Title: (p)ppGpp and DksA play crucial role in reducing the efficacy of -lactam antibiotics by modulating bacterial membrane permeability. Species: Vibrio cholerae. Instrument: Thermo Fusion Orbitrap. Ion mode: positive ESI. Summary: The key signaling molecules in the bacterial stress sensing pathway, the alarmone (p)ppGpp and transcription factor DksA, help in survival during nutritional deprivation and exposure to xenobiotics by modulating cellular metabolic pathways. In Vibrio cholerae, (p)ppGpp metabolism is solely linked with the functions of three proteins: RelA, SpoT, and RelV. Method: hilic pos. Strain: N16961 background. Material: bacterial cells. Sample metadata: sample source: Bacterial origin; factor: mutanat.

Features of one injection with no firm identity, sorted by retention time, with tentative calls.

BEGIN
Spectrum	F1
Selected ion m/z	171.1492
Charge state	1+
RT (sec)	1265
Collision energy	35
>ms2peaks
55.0545   0.407 C4H7+
72.0448   1.000 C3H6NO+ (C6H13N lost)
75.9766   0.196
83.0858   0.211 C6H11+ (C3H8N2O lost)
89.0712   0.477 C3H9N2O+ (C6H10 lost)
96.1116   0.219
112.8960   0.455
171.1497   0.918 C9H19N2O+ (precursor)
END
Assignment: [M+H]+ of C9H18N2O; best candidate, uncertain: 3-Cyclohexyl-1,1-dimethylurea, CN(C)C(=O)NC1CCCCC1. Estimated probability 0.59.
Possible structures for C9H18N2O [M+H]+ (probability): 3-Cyclohexyl-1,1-dimethylurea, CN(C)C(=O)NC1CCCCC1 59%; N,N,4,4,6-pentamethyl-5,6-dihydro-1,3-oxazin-2-amine, CC1CC(C)(C)N=C(N(C)C)O1 5%; other 36%

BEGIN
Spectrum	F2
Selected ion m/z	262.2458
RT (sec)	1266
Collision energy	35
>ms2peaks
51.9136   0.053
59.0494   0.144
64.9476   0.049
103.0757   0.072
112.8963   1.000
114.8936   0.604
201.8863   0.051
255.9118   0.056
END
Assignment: Composition C15H33O3+; not identified further. What was isolated is the M+1 isotope of that ion. The spectrum may be mixed.

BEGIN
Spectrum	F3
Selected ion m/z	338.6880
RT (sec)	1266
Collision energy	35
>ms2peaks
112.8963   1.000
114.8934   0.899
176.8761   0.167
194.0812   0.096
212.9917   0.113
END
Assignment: Reads as inorganic or metal-containing ion. A better scan would help confirm this. Estimated probability 0.78.

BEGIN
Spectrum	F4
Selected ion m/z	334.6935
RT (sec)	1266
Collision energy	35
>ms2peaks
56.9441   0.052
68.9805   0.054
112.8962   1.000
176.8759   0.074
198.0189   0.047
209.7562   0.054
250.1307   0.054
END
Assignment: Reads as inorganic or metal-containing ion. Estimated probability 0.65.

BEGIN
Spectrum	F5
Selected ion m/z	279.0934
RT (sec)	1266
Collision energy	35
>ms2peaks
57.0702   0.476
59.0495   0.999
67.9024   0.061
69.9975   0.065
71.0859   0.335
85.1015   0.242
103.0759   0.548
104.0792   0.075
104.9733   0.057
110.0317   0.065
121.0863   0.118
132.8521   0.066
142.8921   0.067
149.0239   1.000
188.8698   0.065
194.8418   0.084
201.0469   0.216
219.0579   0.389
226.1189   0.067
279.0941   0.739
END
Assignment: Best ion formula, uncertain: C18H16OP+. The spectrum may be mixed.

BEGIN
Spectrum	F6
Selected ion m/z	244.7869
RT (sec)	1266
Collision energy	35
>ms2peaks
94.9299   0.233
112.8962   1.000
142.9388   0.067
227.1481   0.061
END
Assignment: Reads as inorganic or metal-containing ion. Estimated probability 0.65.

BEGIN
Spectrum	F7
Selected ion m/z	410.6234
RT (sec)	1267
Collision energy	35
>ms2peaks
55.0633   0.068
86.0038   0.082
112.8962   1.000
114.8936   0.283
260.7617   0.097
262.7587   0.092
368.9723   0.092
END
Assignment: Reads as inorganic or metal-containing ion. A better scan would help confirm this. Estimated probability 0.78.

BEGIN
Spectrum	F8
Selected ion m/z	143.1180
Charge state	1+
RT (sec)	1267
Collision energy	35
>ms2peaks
50.9226   0.217
52.9255   0.174
84.0811   0.250 C5H10N+ (C2H5NO lost)
125.1077   0.435 C7H13N2+ (H2O lost)
143.1185   1.000 C7H15N2O+ (precursor)
END
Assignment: C7H15N2O+; most likely C7H14N2O as [M+H]+. No structure assigned. Estimated probability 0.73.
